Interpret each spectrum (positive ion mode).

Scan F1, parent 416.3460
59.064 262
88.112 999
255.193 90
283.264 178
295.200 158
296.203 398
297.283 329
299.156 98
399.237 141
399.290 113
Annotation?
Small ions: 88.112 C5H14N+. Retention 2.3 min.

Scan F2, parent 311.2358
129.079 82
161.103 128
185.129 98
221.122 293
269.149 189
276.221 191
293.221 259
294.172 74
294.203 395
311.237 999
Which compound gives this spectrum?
Tentative composition C22H31O+. This scan alone may not settle the call. Retention 2.1 min.

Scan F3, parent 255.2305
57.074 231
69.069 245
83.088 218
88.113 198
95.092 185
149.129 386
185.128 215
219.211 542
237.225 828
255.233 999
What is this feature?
Tentative composition C16H31O2+. Retention 2.1 min.

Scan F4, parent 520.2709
105.071 84 C8H9+
119.086 113 C9H11+
249.108 91
263.129 50 C15H19O4+
383.157 40
460.254 59
461.254 223 C29H35NO4+•
485.347 51
503.243 999 C31H35O6+ (NH3 lost)
520.267 105 C31H38NO6+ precursor
Identity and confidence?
Tentative composition C31H38NO6+. Confidence 0.58. Retention 1.6 min.

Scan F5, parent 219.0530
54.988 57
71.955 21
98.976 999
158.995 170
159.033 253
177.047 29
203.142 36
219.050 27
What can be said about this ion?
Reads as metal adduct ion. Confidence 0.60. Retention 2.3 min.

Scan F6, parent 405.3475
88.114 17
123.117 36 C9H15+
241.025 13
266.211 28 C16H28NO2+
332.259 235 C21H34NO2+ (C4H11N lost)
343.198 23
345.201 44
345.235 14
370.261 19
405.349 999 C25H45N2O2+ precursor
What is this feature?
Ion C25H45N2O2+, likely [M+H]+ of C25H44N2O2; structure open. Confidence 0.71. Retention 1.8 min.
Candidates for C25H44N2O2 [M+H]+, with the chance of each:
  CCCCCCCCCCC=CC1CC(=O)N(C2CC(C)(C)NC(C)(C)C2)C1=O 0.52
  something else 0.48

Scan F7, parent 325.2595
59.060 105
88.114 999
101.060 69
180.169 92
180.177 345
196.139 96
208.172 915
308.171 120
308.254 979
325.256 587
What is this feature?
Small ions: 101.060 C5H9O2+, 59.060 C2H7N2+. Retention 2.3 min.

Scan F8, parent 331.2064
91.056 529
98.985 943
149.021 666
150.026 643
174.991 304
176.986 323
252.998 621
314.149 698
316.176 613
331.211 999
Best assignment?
No confident match or formula. Retention 1.9 min.

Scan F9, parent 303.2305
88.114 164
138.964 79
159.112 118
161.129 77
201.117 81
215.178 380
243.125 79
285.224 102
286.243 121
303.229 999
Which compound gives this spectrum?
No confident match or formula. Retention 1.7 min.

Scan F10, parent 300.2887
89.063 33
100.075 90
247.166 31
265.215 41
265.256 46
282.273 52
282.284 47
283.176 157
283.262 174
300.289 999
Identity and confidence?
Composition C18H38NO2+; not identified further. Retention 1.6 min.

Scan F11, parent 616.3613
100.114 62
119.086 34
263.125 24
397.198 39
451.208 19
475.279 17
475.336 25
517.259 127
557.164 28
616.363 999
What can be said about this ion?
Small ions: 119.086 C9H11+. Retention 1.9 min.

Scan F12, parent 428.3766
85.030 35
88.112 65 C5H14N+
100.112 33 C6H14N+
102.128 22 C6H16N+
271.156 24
309.280 178 C20H37O2+
310.169 21
393.343 22
411.247 43
428.372 999 C25H50NO4+ precursor
Identity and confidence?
Tentative composition C25H50NO4+. This scan alone may not settle the call. Confidence 0.80. Retention 2.3 min.

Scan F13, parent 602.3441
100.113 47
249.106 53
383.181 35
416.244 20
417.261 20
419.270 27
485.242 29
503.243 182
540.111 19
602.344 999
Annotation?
Composition C28H54NNaO9P+; not identified further. This scan alone may not settle the call. Retention 1.7 min.

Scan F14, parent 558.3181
373.233 29
417.299 999 C26H41O4+
444.972 35
475.018 55
540.320 47
558.316 759 C28H49NO8P+ precursor
Annotation?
Tentative composition C28H49NO8P+. Class: Glycerophospholipids. Confidence 0.68. Retention 1.9 min.

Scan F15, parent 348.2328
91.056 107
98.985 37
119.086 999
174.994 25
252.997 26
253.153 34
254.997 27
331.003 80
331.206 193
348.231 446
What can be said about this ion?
Mass differences fit NH3 to 331.206. Ranked ion formulas (unconfirmed): C24H30NO+ 0.93. The first would be C24H29NO as [M+H]+. If C24H30NO+: fragment formulas: 331.206 C24H27O+, 119.086 C9H11+. Retention 1.9 min.

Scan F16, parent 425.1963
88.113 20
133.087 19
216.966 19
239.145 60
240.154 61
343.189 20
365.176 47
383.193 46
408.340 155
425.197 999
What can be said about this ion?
Mass differences fit C2H4O2 to 365.176. Small ions: 88.113 C5H14N+. Retention 1.8 min.

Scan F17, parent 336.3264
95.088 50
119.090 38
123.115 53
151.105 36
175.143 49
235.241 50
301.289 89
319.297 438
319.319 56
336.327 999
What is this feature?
Tentative composition C22H42NO+. Retention 1.9 min.

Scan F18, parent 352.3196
81.071 31
95.087 47
109.102 37 C8H13+
123.116 25 C9H15+
161.135 27
299.273 25 C22H35+ (2 H2O + NH3 lost)
317.287 44
335.296 476 C22H39O2+ (NH3 lost)
337.155 53
352.320 999 C22H42NO2+ precursor
Best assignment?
Tentative composition C22H42NO2+. This scan alone may not settle the call. Confidence 0.86. Retention 2.0 min.

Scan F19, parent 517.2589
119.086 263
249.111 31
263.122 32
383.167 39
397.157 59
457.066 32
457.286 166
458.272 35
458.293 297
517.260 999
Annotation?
Small ions: 119.086 C9H11+. Retention 1.9 min.

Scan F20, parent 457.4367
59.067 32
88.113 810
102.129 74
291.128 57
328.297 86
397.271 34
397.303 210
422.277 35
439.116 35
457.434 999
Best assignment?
Small ions: 88.113 C5H14N+. Ranked ion formulas (unconfirmed): C27H57N2O3+ 0.27. Retention 1.8 min.

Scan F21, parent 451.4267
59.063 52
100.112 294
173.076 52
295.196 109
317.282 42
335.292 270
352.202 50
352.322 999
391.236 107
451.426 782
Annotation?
Small ions: 100.112 C6H14N+. Ranked ion formulas (unconfirmed): C28H55N2O2+ 0.46. Retention 2.1 min.

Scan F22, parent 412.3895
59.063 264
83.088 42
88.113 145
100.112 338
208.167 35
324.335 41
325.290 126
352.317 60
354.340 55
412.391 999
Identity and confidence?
Small ions: 100.112 C6H14N+, 88.113 C5H14N+. Retention 1.9 min.

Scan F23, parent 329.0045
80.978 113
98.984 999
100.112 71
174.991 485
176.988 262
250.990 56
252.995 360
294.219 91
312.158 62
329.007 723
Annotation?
Small ions: 100.112 C6H14N+. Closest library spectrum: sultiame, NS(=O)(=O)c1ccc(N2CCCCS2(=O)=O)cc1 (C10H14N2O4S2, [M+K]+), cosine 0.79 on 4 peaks; too weak to name it. Retention 2.3 min.

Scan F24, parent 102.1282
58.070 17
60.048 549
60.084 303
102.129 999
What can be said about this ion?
Tentative composition C6H16N+. Retention 2.3 min.

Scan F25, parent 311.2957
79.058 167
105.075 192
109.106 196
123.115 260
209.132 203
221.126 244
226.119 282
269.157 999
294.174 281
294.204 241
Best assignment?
Tentative composition C20H39O2+. This scan alone may not settle the call. Retention 1.8 min.

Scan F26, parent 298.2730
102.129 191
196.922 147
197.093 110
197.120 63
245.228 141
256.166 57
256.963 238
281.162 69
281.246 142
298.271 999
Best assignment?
Mass differences fit NH3 to 281.246. Small ions: 102.129 C6H16N+. Retention 1.9 min.

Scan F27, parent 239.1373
105.034 163 C7H5O+
117.091 52 C6H13O2+
127.044 85
155.048 184
163.076 404 C10H11O2+ (C2H8N2O lost)
170.082 100 C8H12NO3+ (C4H7N lost)
180.973 64
197.092 259 C9H13N2O3+ (C3H6 lost)
197.099 121
239.141 999 C12H19N2O3+ precursor
What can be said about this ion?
Tentative composition C12H19N2O3+. This spectrum alone may not be enough to confirm it. Confidence 0.62. Retention 2.3 min.
Candidates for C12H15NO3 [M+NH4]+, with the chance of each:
  Carbofuran, CNC(=O)Oc1cccc2c1OC(C)(C)C2 0.19
  something else 0.81

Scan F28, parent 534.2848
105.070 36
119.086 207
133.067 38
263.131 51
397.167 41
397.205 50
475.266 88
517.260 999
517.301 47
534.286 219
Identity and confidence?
Mass differences fit NH3 to 517.260. Small ions: 119.086 C9H11+. Retention 1.8 min.

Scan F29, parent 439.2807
100.107 40
169.029 263
239.146 282
256.971 43
318.997 48
327.288 999 C20H39O3+
421.251 55
421.266 194
421.284 123
422.362 83
What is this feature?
Ion C21H44O7P+, likely [M+H]+ of C21H43O7P; structure open. Confidence 0.73. Retention 1.6 min.
Candidates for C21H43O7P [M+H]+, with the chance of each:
  CCCCCCCCCCCCCCCCC(=O)OCC(O)COP(=O)(O)OC (in silico) 0.17
  something else 0.83

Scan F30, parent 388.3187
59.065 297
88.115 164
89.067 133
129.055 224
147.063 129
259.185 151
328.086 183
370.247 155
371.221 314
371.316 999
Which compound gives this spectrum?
Tentative composition C25H42NO2+. This scan alone may not settle the call. Retention 1.6 min.

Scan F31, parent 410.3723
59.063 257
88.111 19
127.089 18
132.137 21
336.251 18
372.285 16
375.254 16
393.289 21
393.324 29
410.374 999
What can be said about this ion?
Small ions: 132.137 C7H18NO+, 88.111 C5H14N+. Retention 2.0 min.

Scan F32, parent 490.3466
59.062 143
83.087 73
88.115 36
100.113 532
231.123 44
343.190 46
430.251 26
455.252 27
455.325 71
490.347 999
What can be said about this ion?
Small ions: 100.113 C6H14N+, 83.087 C6H11+. Retention 1.8 min.

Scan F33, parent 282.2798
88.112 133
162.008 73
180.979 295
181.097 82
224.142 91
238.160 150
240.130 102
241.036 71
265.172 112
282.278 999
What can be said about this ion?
Tentative composition C18H36NO+. Retention 1.9 min.

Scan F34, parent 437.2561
295.194 509 C20H25NO+•
313.205 34
336.222 63
355.216 58
377.197 999 C22H25N4O2+ (C3H8O lost)
377.257 33
379.182 30
392.288 29
437.256 65 C25H33N4O3+ precursor
Best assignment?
Tentative composition C25H33N4O3+. Confidence 0.62. Retention 2.2 min.

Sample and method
Organism or sample type: Mus musculus
Run details: health: control; enos background: +/+; material: retina; genotype: db/m
Title: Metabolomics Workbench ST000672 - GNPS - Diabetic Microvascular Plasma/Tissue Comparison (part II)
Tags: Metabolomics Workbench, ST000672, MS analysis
